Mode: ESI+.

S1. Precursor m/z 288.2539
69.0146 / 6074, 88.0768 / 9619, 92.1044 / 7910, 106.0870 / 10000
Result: [M+H]+ of C16H33NO3; a weak lead is Lauryl diethanolamide, CCCCCCCCCCCC(=O)N(CCO)CCO or something close to it. Class: Fatty Acyls. Observed at 0.9 min. CE 30.
Possible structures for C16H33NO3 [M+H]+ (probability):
  Lauryl diethanolamide, CCCCCCCCCCCC(=O)N(CCO)CCO: 70%
  not listed: 30%
Peak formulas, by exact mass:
  88.0768 C4H10NO+
  106.0870 C4H12NO2+

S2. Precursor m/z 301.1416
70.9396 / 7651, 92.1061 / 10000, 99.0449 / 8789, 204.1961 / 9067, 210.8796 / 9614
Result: Ion formula probably C16H22NaO4+. Much of the strong signal is not assigned to this ion. Observed at 0.9 min. CE 30.

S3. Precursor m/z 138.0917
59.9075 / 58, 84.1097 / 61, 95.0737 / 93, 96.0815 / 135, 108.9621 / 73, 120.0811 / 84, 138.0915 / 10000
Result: Likely formula C8H11NO ([M+H]+, ion C8H12NO+). Observed at 0.9 min. CE 30.
Possible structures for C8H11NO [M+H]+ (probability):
  2-Acetyl-1-ethylpyrrole, CCn1cccc1C(C)=O: 44%
  5-ethylidene-6-methyl-3,4-dihydropyridin-2-one, CC=C1CCC(=O)N=C1C: 6%
  3-(2,3-dihydropyridin-6-yl)prop-1-en-1-ol, OC=CCC1=NCCC=C1: 5%
  not listed: 45%
Peak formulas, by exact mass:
  96.0815 C6H10N+ loss of C2H2O
  120.0811 C8H10N+ loss of H2O
  138.0915 C8H12NO+ precursor

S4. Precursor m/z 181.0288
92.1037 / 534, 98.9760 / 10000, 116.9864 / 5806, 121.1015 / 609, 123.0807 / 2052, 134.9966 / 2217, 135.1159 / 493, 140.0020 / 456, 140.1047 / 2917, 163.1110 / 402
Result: Probably not a sample metabolite as such: calcium adduct ion, CaC6H9N2O2+. The spectrum may be mixed. Observed at 0.9 min. CE 30.

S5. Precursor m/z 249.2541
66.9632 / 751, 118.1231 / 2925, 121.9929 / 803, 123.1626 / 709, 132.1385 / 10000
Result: Small ions: 132.1385 C7H18NO+, 118.1231 C6H16NO+. Formula: undetermined. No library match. Observed at 0.9 min. CE 30.

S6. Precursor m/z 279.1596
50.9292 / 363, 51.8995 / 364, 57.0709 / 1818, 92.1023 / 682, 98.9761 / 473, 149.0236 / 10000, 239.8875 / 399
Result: [M+H]+ of C16H22O4; best candidate, uncertain: MEHP, CCCCC(CC)COC(=O)c1ccccc1C(=O)O. Class: Benzene and substituted derivatives. Observed at 0.8 min. CE 30.
Possible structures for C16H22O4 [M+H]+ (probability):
  MEHP, CCCCC(CC)COC(=O)c1ccccc1C(=O)O: 53%
  Dibutyl phthalate, CCCCOC(=O)c1ccccc1C(=O)OCCCC: 8%
  Octyl hydrogen phthalate, CCCCCCCCOC(=O)c1ccccc1C(=O)O: 6%
  Diisobutyl phthalate, CC(C)COC(=O)c1ccccc1C(=O)OCC(C)C: 4%
  not listed: 29%
Peak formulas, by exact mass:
  57.0709 C4H9+
  149.0236 C8H5O3+

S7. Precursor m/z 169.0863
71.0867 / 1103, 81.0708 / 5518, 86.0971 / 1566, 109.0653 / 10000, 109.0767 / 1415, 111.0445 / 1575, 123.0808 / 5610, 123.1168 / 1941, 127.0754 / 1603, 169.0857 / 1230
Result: Neutral losses: C2H2O to 127.0754, CH2O2 to 123.0808, C2H4O2 to 109.0653. Small ions: 111.0445 C6H7O2+, 109.0767 C6H9N2+, 109.0653 C7H9O+, 81.0708 C6H9+, 71.0867 C5H11+. Formula: undetermined. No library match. Observed at 0.9 min. CE 30.

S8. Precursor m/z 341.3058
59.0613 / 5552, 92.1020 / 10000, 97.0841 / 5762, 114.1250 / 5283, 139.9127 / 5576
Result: Ion formula probably C21H41O3+. This scan alone may not settle the call. Much of the strong signal is not assigned to this ion. The spectrum may be mixed. Observed at 0.9 min. CE 30.

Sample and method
Source: Homo sapiens
Mass spectrometer: Thermo Q Exactive Orbitrap
Sample: material: melanoma cells; method: positive ion mode, C18 reversed phase; strain: A375; extract: methanol; chromatography: Reversed phase; Phenomenex Kinetex C18 (30 x 2.1mm,1.7 um)
Title: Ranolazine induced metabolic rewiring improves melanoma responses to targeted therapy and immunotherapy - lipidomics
